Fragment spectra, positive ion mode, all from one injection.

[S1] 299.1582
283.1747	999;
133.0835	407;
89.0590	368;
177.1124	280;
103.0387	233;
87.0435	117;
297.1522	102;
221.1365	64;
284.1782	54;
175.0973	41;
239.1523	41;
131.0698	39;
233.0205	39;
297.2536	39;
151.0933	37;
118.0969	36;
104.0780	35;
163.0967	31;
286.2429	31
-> Low-mass fragments fit 103.0387 C4H7O3+, 89.0590 C4H9O2+, 87.0435 C4H7O2+. No formula scored well. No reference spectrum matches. tR 133 s.

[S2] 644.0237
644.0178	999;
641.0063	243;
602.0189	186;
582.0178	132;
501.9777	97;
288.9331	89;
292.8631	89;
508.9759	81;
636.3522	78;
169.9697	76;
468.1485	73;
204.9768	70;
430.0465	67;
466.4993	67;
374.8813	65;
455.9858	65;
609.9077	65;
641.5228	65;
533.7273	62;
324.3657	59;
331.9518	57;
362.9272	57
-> Likely inorganic or metal-containing ion. tR 135 s.

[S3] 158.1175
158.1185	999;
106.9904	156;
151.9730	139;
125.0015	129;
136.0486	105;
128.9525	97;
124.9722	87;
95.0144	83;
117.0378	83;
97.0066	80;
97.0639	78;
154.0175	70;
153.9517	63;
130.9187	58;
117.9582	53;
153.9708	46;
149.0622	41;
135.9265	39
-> Tentative composition C8H16NO2+. tR 139 s.

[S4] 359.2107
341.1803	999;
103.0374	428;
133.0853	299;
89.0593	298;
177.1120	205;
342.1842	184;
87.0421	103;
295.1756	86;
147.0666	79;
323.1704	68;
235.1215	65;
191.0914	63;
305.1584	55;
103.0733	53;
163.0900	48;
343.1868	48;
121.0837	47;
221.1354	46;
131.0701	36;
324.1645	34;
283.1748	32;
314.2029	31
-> Likely magnesium adduct ion: MgC17H35O4S+. tR 143 s.

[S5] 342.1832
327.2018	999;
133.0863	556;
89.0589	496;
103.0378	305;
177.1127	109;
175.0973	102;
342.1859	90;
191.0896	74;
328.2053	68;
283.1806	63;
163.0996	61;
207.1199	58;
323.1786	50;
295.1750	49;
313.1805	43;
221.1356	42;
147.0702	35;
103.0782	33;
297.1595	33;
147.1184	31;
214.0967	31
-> Likely magnesium adduct ion: MgC18H28N3S+. tR 144 s.

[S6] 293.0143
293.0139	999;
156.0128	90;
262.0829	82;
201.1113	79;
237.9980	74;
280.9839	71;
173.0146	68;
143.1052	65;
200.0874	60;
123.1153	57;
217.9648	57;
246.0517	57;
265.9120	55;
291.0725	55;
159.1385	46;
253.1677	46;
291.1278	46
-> Tentative composition C9H10N4NaO2S2+. A better scan would help confirm this. tR 152 s.

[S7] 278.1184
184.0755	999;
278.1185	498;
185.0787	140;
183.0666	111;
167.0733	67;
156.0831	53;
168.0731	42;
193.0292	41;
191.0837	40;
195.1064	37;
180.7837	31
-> Formula candidates: C18H16NO2+, score 0.85. If right, neutral C18H15NO2, [M+H]+. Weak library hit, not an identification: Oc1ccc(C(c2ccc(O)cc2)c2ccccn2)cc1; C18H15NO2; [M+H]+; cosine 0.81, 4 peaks. tR 153 s.

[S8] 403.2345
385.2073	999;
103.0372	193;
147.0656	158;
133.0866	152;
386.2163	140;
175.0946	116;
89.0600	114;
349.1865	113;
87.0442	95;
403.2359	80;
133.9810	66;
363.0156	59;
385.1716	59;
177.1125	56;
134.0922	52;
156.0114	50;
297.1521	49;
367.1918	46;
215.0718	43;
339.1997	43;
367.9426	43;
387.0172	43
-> Likely magnesium adduct ion: MgC14H36N4O6Na+. tR 153 s.

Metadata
Sample origin: Homo sapiens
Instrument: maXis impact HD
Study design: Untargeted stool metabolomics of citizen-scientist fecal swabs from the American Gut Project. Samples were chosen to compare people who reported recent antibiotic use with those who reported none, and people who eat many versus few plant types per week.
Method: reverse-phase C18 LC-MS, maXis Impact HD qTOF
Extract: 90% ethanol-water
Material: stool (fecal swab)
Study: American Gut Phase 1 - Metabolomics
